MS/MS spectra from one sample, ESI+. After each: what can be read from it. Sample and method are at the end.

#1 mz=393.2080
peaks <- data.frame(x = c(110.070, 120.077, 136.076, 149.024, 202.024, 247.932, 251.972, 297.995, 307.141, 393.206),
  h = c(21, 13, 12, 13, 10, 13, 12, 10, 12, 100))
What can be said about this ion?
Tentative composition C16H34NaO9+. Another ion of the same compound would help confirm this. RT = 182 s

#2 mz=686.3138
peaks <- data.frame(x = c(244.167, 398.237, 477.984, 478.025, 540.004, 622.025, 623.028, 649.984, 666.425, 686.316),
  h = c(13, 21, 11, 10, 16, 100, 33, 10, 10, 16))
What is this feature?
Tentative composition C29H48N7O10S+. This scan alone may not settle the call. Some main peaks are unassigned, so the spectrum may be mixed. RT = 122 s

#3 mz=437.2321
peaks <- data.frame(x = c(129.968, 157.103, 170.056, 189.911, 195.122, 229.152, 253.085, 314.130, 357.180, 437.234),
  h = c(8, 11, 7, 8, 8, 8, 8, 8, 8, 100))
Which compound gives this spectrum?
Tentative composition C18H38NaO10+. Another ion of the same compound would help confirm this. RT = 198 s

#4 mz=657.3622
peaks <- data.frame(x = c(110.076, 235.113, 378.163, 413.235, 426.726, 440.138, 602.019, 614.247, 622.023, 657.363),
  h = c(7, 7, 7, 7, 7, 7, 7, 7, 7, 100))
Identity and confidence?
Tentative composition C28H58NaO15+. Another ion of the same compound would help confirm this. RT = 243 s

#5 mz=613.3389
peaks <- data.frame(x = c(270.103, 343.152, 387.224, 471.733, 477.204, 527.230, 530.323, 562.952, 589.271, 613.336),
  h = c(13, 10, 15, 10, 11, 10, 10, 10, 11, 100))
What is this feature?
The ion is C26H54NaO14+. Another ion of the same compound would help confirm this. RT = 238 s

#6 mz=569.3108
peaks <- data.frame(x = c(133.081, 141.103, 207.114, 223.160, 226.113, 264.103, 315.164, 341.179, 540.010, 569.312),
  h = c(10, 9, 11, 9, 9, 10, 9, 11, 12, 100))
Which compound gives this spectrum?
The ion is C24H50NaO13+. Another ion of the same compound would help confirm this. RT = 230 s

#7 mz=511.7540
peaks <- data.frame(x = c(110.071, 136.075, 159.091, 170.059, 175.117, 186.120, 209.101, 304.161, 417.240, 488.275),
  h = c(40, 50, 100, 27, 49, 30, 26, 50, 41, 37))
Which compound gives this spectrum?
No formula scored well. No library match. RT = 228 s

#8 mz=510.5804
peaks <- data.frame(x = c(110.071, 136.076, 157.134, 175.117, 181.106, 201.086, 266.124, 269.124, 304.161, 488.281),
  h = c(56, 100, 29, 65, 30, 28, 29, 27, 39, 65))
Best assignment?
By mass alone: 157.134 C8H17N2O+. No formula scored well. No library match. RT = 193 s

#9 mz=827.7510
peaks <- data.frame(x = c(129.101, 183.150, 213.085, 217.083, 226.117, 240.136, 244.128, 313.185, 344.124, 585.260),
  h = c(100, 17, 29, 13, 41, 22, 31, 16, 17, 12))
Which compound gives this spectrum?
No formula scored well. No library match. RT = 230 s

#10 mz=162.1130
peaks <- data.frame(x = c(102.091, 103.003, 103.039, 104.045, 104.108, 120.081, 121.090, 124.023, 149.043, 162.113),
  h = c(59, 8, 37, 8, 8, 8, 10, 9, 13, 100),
  annotation = c("C5H12NO+ (loss of C2H4O2)", NA, "C4H7O3+ (loss of C3H9N)", NA, NA, NA, NA, NA, NA, "precursor"))
Identity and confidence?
Tentative composition C7H16NO3+. Estimated probability 0.89. RT = 17 s

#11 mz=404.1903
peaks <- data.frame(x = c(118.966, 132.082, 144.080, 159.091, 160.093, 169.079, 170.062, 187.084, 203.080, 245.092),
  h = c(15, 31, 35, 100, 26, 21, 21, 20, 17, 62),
  annotation = c(NA, NA, "C10H10N+", "C10H11N2+", NA, NA, NA, NA, "C11H11N2O2+", "C13H13N2O3+"))
Best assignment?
Tentative composition C19H26N5O5+. Estimated probability 0.59. RT = 131 s

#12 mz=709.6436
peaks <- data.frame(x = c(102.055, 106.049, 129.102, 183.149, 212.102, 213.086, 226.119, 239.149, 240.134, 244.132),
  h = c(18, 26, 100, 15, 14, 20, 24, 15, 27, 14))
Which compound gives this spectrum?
By mass alone: 106.049 C3H8NO3+, 102.055 C4H8NO2+. Formula candidates: C43H85N2O5+ 0.19. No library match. RT = 240 s

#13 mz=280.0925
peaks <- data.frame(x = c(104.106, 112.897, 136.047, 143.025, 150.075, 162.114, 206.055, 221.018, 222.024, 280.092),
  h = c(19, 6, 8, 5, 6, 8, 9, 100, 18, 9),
  annotation = c("C5H14NO+", NA, NA, NA, NA, NA, "C5H14NNaO4P+ (loss of C3H6O2)", "C5H11NaO6P+ (loss of C3H9N)", NA, "precursor"))
What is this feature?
Tentatively Glycero-3-phosphocholine, C[N+](C)(C)CCOP(=O)([O-])OCC(O)CO or a related isomer (C8H20NO6P, [M+Na]+). Estimated probability 0.68. RT = 16 s.
Possible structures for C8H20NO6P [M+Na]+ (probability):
- Glycero-3-phosphocholine, C[N+](C)(C)CCOP(=O)([O-])OCC(O)CO 36%
- not listed 64%

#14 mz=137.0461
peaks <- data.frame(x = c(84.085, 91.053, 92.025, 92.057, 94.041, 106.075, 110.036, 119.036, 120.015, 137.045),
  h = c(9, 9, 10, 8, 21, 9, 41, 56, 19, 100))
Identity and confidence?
Likely formula C5H4N4O ([M+H]+, ion C5H5N4O+). RT = 23 s

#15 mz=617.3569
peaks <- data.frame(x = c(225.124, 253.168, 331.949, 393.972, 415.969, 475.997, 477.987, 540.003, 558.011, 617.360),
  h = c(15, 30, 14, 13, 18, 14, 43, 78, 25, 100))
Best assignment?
Tentative composition C26H49N8O9+. This scan alone may not settle the call. Some main peaks are unassigned, so the spectrum may be mixed. RT = 190 s

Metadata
Source: Homo sapiens
MS platform: maXis
Study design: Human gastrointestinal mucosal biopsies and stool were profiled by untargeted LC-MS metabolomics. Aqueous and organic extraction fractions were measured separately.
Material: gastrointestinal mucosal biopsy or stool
Method: aqueous extract, maXis
Project: Human dataset
